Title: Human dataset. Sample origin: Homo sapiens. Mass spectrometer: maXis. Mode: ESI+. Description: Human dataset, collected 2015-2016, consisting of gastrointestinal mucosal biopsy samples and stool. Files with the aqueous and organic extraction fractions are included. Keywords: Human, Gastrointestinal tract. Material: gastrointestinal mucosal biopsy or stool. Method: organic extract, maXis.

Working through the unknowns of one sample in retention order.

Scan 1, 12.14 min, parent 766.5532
184.0787  718; 185.0811  77
203.1851  74; 265.2589  63
330.2867  68; 339.2972  379
340.3006  90; 625.5313  999 C38H74O4P+ (C2H7NO6 lost)
626.5343  418; 627.5375  112
ID: Tentative composition C40H81NO10P+. This scan alone may not settle the call.

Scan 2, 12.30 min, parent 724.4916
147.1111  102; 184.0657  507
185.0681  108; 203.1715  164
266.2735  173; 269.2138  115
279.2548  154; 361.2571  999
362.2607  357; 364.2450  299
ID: By mass alone: 147.1111 C6H15N2O2+.

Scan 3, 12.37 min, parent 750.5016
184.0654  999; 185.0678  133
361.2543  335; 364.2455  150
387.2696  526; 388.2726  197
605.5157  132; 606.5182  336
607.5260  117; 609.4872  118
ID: Not annotated.

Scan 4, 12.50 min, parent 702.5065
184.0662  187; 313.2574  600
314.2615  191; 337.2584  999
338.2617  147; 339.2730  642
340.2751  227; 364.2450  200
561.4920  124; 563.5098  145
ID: No confident match or formula.

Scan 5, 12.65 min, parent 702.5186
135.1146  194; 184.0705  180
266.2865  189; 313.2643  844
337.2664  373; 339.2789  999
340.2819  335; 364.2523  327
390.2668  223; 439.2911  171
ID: No annotation.

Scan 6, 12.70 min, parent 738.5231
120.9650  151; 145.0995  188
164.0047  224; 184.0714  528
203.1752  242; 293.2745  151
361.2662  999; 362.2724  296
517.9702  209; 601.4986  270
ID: Not annotated.

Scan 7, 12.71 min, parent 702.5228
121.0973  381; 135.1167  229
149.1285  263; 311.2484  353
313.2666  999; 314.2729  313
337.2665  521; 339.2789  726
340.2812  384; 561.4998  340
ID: Neutral losses: C2H8NO4P to 561.4998. By mass alone: 135.1167 C10H15+.

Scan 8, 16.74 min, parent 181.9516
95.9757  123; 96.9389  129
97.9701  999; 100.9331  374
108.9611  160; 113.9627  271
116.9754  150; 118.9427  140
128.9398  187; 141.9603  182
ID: Reads as inorganic or metal-containing ion. This scan alone may not settle the call.
